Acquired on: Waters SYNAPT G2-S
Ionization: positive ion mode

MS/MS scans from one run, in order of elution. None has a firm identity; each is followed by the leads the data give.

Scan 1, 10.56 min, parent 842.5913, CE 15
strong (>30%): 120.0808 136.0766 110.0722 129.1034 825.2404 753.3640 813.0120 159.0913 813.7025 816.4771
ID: Formula: undetermined. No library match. The spectrum may be mixed.

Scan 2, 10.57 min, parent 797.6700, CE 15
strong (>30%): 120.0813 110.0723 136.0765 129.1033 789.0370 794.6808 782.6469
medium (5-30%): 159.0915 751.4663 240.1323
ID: Formula: undetermined. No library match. The spectrum may be mixed.

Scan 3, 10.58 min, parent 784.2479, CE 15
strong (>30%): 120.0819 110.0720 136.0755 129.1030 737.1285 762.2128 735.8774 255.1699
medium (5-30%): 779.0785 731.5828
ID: Best ion formula, uncertain: C28H38N11O16+. Another ion of the same compound would help confirm this. Some main peaks are unassigned, so the spectrum may be mixed. The spectrum may be mixed.

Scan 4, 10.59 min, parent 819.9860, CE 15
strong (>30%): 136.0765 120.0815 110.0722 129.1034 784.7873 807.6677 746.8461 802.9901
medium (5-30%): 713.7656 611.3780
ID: Formula: undetermined. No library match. The spectrum may be mixed.

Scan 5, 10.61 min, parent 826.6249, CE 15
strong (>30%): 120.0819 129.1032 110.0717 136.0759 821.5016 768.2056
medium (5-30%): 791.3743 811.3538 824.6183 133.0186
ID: Formula: undetermined. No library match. The spectrum may be mixed.

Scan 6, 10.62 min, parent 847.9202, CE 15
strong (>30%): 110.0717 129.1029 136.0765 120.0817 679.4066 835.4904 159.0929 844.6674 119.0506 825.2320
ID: Formula: undetermined. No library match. The spectrum may be mixed.

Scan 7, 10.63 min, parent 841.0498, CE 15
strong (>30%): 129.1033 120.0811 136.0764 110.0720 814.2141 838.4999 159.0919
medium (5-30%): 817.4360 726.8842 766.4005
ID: Formula: undetermined. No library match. The spectrum may be mixed.

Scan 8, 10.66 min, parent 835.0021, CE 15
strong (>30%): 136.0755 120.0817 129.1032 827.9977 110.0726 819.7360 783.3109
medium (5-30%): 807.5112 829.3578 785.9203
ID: Formula: undetermined. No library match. The spectrum may be mixed.

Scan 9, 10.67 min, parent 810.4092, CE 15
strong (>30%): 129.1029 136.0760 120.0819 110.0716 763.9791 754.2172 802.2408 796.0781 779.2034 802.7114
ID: Formula: undetermined. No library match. The spectrum may be mixed.

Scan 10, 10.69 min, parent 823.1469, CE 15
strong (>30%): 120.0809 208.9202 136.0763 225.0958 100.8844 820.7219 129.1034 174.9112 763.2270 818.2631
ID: Formula: undetermined. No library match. The spectrum may be mixed.

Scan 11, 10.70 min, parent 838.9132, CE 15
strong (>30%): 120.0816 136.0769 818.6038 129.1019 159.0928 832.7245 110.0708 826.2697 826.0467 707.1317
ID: Formula: undetermined. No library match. The spectrum may be mixed.

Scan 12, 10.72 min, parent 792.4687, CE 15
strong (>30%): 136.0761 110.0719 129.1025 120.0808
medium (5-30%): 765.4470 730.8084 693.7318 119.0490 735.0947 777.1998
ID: Formula: undetermined. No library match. The spectrum may be mixed.

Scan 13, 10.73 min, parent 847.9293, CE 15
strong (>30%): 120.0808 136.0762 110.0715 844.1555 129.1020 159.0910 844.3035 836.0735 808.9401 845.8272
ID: Formula: undetermined. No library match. The spectrum may be mixed.

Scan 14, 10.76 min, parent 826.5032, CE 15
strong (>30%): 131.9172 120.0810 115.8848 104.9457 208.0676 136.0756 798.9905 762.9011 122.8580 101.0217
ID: Formula: undetermined. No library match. The spectrum may be mixed.

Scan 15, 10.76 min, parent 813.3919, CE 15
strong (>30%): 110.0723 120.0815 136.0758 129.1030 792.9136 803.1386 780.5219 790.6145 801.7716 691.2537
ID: Formula: undetermined. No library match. The spectrum may be mixed.

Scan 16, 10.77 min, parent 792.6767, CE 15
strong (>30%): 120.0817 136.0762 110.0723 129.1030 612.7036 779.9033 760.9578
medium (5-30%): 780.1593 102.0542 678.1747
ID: Formula: undetermined. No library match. The spectrum may be mixed.

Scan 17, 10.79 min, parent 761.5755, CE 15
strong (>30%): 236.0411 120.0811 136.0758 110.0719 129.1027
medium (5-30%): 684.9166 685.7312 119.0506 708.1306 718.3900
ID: Formula: undetermined. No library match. The spectrum may be mixed.

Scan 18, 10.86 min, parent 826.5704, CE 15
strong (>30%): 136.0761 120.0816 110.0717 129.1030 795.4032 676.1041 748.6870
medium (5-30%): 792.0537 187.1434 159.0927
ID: Formula: undetermined. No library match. The spectrum may be mixed.

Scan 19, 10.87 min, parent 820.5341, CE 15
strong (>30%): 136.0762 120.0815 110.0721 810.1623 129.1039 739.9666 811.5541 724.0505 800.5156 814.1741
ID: Formula: undetermined. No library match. The spectrum may be mixed.

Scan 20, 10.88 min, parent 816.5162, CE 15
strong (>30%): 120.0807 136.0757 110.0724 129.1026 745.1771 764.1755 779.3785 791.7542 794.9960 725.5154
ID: Formula: undetermined. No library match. The spectrum may be mixed.

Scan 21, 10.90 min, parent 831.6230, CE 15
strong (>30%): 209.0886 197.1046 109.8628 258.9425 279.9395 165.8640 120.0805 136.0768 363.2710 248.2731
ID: Formula: undetermined. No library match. The spectrum may be mixed.

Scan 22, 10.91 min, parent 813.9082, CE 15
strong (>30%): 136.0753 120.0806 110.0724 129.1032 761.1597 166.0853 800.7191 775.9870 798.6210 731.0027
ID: Formula: undetermined. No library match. The spectrum may be mixed.

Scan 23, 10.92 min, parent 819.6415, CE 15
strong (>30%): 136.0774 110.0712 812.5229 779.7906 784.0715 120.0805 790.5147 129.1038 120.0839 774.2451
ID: Formula: undetermined. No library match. The spectrum may be mixed.

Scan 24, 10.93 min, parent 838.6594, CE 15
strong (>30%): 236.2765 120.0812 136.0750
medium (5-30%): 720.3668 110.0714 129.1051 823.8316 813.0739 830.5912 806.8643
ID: Formula: undetermined. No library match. The spectrum may be mixed.

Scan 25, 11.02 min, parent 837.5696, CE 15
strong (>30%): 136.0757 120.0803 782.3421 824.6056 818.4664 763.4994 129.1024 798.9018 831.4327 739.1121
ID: Formula: undetermined. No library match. The spectrum may be mixed.

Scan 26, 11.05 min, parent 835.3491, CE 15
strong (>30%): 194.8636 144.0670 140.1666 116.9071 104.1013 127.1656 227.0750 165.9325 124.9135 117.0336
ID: Formula: undetermined. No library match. The spectrum may be mixed.

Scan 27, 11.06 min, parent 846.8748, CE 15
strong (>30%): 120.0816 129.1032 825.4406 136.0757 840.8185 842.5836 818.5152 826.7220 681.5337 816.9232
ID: Formula: undetermined. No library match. The spectrum may be mixed.

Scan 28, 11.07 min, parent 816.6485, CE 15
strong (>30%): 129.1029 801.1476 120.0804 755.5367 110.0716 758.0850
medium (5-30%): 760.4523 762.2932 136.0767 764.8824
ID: Formula: undetermined. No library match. The spectrum may be mixed.

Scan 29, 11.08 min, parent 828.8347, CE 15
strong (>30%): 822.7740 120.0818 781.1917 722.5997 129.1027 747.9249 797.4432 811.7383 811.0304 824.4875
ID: Formula: undetermined. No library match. The spectrum may be mixed.

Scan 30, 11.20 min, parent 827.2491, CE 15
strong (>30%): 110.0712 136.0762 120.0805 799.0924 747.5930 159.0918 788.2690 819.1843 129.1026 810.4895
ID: Formula: undetermined. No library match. The spectrum may be mixed.
